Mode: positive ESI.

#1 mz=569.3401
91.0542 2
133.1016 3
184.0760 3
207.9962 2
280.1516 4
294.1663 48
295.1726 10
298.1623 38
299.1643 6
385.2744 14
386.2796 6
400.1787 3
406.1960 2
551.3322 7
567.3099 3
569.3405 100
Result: C27H50N2NaO9+; most likely C27H50N2O9 as [M+Na]+. No structure assigned. tR 6.6 min.
Peaks: m/z 569.3405 C27H50N2NaO9+ precursor | m/z 385.2744 C25H37O3+ | m/z 294.1663 C14H25NNaO4+ | m/z 184.0760 C12H10NO+ | m/z 133.1016 C10H13+

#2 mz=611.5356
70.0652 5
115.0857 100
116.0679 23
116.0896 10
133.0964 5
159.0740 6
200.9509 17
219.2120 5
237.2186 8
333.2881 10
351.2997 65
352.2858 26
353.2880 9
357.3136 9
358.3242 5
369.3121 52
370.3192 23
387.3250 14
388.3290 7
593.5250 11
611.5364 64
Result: Best ion formula, uncertain: C36H71N2O5+. The call may need more than this one scan. tR 13.1 min.
Structure candidates for C36H70N2O5 [M+H]+, most likely first: CCCCCCCCCCCCCCCC(=O)OC(CCCCCCC)CCCCCCC(=O)NC(CCCN)C(=O)O (0.06) | CCCCCCCCCCCCCCCC(=O)OC(CCCCCCCCCCCC)CC(=O)NC(CCCN)C(=O)O (in silico) (0.04) | none of these (0.90)
Peaks: m/z 611.5364 C36H71N2O5+ precursor | m/z 593.5250 C36H69N2O4+ loss of H2O | m/z 351.2997 C21H39N2O2+ | m/z 333.2881 C21H37N2O+ | m/z 133.0964 C5H13N2O2+ | m/z 115.0857 C5H11N2O+ | m/z 70.0652 C4H8N+

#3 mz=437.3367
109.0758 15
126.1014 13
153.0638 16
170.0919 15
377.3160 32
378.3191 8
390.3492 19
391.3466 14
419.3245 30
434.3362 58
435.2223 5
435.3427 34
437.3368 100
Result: Neutral losses: H2O to 419.3245. By mass alone: 126.1014 C6H12N3+, 109.0758 C6H9N2+. tR 7.0 min.

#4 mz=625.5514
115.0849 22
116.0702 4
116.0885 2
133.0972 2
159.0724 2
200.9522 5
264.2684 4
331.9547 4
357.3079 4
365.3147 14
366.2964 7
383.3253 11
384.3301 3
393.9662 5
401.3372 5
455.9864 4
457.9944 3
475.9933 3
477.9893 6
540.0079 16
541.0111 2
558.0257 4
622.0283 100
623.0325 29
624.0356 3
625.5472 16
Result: Composition C37H73N2O5+; not identified further. Much of the strong signal is not assigned to this ion. tR 13.1 min.

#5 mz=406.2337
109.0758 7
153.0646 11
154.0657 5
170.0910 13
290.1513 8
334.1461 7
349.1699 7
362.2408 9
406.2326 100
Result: Best ion formula, uncertain: C21H32N3O5+. tR 4.3 min.
Peaks: m/z 406.2326 C21H32N3O5+ precursor | m/z 362.2408 C20H32N3O3+ loss of CO2 | m/z 290.1513 C20H20NO+ | m/z 170.0910 C7H12N3O2+ | m/z 153.0646 C7H9N2O2+ | m/z 109.0758 C6H9N2+

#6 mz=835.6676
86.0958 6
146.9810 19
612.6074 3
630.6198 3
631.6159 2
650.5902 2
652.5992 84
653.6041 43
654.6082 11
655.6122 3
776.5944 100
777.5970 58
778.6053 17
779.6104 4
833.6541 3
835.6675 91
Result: Composition C47H93N2NaO6P+; not identified further. Likely class: Sphingolipids. tR 9.5 min.
Peaks: m/z 835.6675 C47H93N2NaO6P+ precursor | m/z 778.6053 C44H86NNaO6P+ loss of C3H7N | m/z 146.9810 C2H5NaO4P+ | m/z 86.0958 C5H12N+

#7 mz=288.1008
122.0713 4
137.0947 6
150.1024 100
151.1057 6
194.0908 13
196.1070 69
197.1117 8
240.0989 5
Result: Candidate ion formulas, none certain: C11H18N3O4S+ (score 0.37, explains 85%). tR 0.9 min.

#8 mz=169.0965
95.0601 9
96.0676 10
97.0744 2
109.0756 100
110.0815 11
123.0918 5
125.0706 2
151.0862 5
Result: C8H13N2O2+; most likely C8H12N2O2 as [M+H]+. No structure assigned. tR 0.4 min.
Peaks: m/z 151.0862 C8H11N2O+ loss of H2O | m/z 123.0918 C7H11N2+ loss of CH2O2 | m/z 109.0756 C6H9N2+ loss of C2H4O2 | m/z 95.0601 C5H7N2+ loss of C3H6O2

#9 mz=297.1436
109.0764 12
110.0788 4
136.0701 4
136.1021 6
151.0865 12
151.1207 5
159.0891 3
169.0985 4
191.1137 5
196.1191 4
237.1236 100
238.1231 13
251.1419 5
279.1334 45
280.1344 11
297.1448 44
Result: C14H21N2O5+; most likely C14H20N2O5 as [M+H]+. No structure assigned. tR 0.7 min.
Peaks: m/z 297.1448 C14H21N2O5+ precursor | m/z 279.1334 C14H19N2O4+ loss of H2O | m/z 237.1236 C12H17N2O3+ loss of C2H4O2 | m/z 151.0865 C8H11N2O+ | m/z 109.0764 C6H9N2+

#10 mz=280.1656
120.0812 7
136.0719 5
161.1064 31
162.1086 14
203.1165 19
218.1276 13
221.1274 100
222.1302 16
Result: C14H22N3O3+; most likely C14H21N3O3 as [M+H]+. No structure assigned. tR 0.6 min.
Peaks: m/z 221.1274 C12H17N2O2+ loss of C2H5NO | m/z 218.1276 C12H16N3O+ loss of C2H6O2 | m/z 203.1165 C12H15N2O+ loss of C2H7NO2 | m/z 161.1064 C10H13N2+ | m/z 136.0719 C3H10N3O3+ | m/z 120.0812 C8H10N+

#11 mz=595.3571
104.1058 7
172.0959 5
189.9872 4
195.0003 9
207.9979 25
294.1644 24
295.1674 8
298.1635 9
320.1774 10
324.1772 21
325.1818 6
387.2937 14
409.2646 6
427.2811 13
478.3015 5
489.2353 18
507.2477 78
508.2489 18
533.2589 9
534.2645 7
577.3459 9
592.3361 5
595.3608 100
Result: Neutral losses: H2O to 577.3459. By mass alone: 104.1058 C5H14NO+. tR 7.0 min.

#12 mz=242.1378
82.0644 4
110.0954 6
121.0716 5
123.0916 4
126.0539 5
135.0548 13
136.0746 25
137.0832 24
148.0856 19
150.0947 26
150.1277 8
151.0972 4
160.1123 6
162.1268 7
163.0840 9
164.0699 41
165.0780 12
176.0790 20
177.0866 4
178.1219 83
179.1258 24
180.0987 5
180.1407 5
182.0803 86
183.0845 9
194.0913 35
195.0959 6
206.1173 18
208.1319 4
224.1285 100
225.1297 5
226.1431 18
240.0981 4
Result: C12H20NO4+; most likely C12H19NO4 as [M+H]+. No structure assigned. tR 0.6 min.
Peaks: m/z 224.1285 C12H18NO3+ loss of H2O | m/z 206.1173 C12H16NO2+ loss of 2 H2O | m/z 182.0803 C9H12NO3+ loss of C3H8O | m/z 178.1219 C11H16NO+ loss of CH2O2 + H2O | m/z 165.0780 C9H11NO2+• | m/z 164.0699 C9H10NO2+ loss of C3H10O2 | m/z 162.1268 C11H16N+ loss of CH4O4 | m/z 160.1123 C11H14N+ loss of CH6O4 | m/z 150.1277 C10H16N+ loss of C2H4O4 | m/z 137.0832 C8H11NO+• | m/z 136.0746 C8H10NO+ | m/z 126.0539 C6H8NO2+ | m/z 110.0954 C7H12N+ | m/z 82.0644 C5H8N+

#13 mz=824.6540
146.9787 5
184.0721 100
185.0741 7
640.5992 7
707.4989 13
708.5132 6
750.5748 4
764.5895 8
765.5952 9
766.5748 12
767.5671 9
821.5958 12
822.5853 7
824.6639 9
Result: C48H91NO7P+; most likely C48H90NO7P as [M+H]+. No structure assigned. Likely class: Glycerophospholipids. tR 9.8 min.
Peaks: m/z 766.5748 C44H81NO7P+ loss of C4H10 | m/z 764.5895 C45H83NO6P+ loss of C3H8O | m/z 750.5748 C44H81NO6P+ loss of C4H10O | m/z 640.5992 C43H78NO2+ | m/z 184.0721 C5H15NO4P+

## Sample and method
Source given for the study: food metagenome
Instrument: maXis
Material: food and beverage
Extract: ethanol
Method: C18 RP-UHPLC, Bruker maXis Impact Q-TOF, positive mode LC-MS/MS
Dataset: Global Foodomics dataset 3500
